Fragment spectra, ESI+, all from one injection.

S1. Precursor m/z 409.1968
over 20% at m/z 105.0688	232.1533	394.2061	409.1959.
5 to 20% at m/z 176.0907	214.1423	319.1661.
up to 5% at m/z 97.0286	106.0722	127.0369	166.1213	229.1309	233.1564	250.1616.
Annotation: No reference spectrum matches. Formula candidates: C20H29N2O7+ 0.33. Retention 32 s.

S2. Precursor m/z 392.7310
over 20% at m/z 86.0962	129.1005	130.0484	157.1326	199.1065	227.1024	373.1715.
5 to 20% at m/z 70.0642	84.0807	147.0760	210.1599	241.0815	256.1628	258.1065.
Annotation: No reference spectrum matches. No formula scored well. By mass alone: 86.0962 C5H12N+, 84.0807 C5H10N+, 70.0642 C4H8N+. Often a marker: 86.0962 (leucine or isoleucine immonium), 84.0807 (lysine or pipecolate immonium), 70.0642 (proline immonium); isomers are possible. Retention 159 s.

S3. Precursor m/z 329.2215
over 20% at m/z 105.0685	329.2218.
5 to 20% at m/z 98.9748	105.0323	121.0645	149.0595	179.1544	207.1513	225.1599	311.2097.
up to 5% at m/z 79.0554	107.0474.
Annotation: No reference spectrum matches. Formula candidates: C20H29N2O2+ 0.87. If right, neutral C20H28N2O2, [M+H]+. If C20H29N2O2+: fragments: 311.2097 C20H27N2O+, 179.1544 C11H19N2+, 149.0595 C9H9O2+, 121.0645 C8H9O+, 107.0474 C7H7O+, 105.0685 C8H9+, 105.0323 C7H5O+, 79.0554 C6H7+. Precursor loses H2O to 311.2097. Retention 247 s.

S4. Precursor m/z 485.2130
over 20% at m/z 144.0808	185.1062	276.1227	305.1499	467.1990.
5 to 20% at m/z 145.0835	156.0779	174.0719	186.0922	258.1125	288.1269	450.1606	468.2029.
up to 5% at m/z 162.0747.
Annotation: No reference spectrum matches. Formula candidates: C26H33N2O5S+ 0.10. Precursor loses H2O to 467.1990, C6H12O6 to 305.1499. Retention 71 s.

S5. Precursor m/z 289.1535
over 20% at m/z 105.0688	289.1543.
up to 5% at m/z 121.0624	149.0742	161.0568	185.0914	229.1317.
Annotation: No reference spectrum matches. Formula candidates: C16H21N2O3+ 0.32. Retention 177 s.

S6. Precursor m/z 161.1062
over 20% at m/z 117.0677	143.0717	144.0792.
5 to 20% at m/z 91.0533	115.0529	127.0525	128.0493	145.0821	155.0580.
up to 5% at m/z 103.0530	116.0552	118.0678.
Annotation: Tentative composition C10H13N2+. Another ion of the same compound would help confirm this. Retention 79 s.
Peak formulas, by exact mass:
  144.0792 = C10H10N+ (NH3 lost)
  117.0677 = C9H9+ (CH4N2 lost)
  115.0529 = C9H7+ (CH6N2 lost)
  103.0530 = C8H7+ (C2H6N2 lost)
  91.0533 = C7H7+ (C3H6N2 lost)

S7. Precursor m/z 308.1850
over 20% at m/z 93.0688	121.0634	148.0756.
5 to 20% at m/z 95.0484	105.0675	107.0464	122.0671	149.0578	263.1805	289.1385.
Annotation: C17H26NO4+; most likely C17H25NO4 as [M+H]+. No structure assigned. Retention 215 s.
Ranked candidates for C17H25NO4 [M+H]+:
  O=C(O)CCCCCCCC(=O)NCCc1ccc(O)cc1 (in silico), p=0.13
  Tyr-C8:0, CCCCCCCC(=O)NC(Cc1ccc(O)cc1)C(=O)O, p=0.04
  COC(=O)CCCCCCC(=O)NCCc1ccc(O)cc1 (in silico), p=0.03
  not listed, p=0.80
Peak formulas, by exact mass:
  149.0578 = C9H9O2+
  148.0756 = C9H10NO+
  121.0634 = C8H9O+
  107.0464 = C7H7O+
  105.0675 = C8H9+
  95.0484 = C6H7O+
  93.0688 = C7H9+

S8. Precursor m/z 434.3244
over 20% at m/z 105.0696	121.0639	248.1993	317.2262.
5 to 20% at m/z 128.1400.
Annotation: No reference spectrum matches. Formula candidates: C26H44NO4+ 0.32. Retention 305 s.

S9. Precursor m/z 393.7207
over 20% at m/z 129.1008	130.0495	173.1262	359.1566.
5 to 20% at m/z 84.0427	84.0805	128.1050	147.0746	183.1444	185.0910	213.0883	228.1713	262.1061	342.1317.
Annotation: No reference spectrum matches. No formula scored well. By mass alone: 84.0805 C5H10N+. Retention 158 s.

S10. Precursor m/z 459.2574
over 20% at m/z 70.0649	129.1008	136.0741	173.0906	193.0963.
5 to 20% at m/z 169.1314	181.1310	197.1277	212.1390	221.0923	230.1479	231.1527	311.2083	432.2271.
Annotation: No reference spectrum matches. No formula scored well. By mass alone: 70.0649 C4H8N+. Often a marker: 70.0649 (proline immonium); isomers are possible. Retention 175 s.

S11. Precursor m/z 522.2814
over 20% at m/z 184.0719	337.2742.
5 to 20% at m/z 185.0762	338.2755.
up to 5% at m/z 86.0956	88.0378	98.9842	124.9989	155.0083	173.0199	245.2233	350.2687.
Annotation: A weak lead: LPS 18:2, C24H44NO9P, [M+H]+. Retention 358 s.
Peak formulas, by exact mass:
  337.2742 = C21H37O3+

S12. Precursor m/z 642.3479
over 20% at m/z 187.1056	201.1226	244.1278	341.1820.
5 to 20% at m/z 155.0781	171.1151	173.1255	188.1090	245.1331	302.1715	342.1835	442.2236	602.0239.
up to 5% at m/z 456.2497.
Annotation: C28H48N7O10+; most likely C28H47N7O10 as [M+H]+. No structure assigned. Retention 128 s.
Ranked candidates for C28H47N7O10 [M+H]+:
  CC(NC(=O)C1CCCN1C(=O)CNC(=O)C1CCCN1C(=O)C(NC(=O)C(NC(=O)C(N)C(C)O)C(C)C)C(C)O)C(=O)O (in silico), p=0.14
  not listed, p=0.86
Peak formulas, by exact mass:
  201.1226 = C9H17N2O3+
  187.1056 = C8H15N2O3+
  171.1151 = C13H15+

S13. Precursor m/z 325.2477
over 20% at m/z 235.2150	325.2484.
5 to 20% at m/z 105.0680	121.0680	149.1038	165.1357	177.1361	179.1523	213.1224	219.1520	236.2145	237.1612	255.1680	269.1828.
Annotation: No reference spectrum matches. Formula candidates: C18H33N2O3+ 0.26. Precursor loses C4H8 to 269.1828. Retention 220 s.

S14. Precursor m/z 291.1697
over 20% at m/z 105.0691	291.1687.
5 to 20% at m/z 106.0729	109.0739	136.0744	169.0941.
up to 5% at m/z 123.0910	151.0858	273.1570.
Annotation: C16H23N2O3+; most likely C16H22N2O3 as [M+H]+. No structure assigned. Retention 132 s.
Peak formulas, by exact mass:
  291.1687 = precursor
  273.1570 = C16H21N2O2+ (H2O lost)
  169.0941 = C8H13N2O2+
  151.0858 = C8H11N2O+
  136.0744 = C8H10NO+
  123.0910 = C7H11N2+
  109.0739 = C6H9N2+
  105.0691 = C8H9+

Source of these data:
Sample origin: Homo sapiens
Instrument: maXis
Study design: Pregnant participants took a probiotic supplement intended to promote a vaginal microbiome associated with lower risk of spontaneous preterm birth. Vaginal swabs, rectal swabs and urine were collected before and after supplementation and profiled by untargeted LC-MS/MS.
Clinical group: pregnant
Treatment: after probiotic supplement
Material: vaginal swab
Method: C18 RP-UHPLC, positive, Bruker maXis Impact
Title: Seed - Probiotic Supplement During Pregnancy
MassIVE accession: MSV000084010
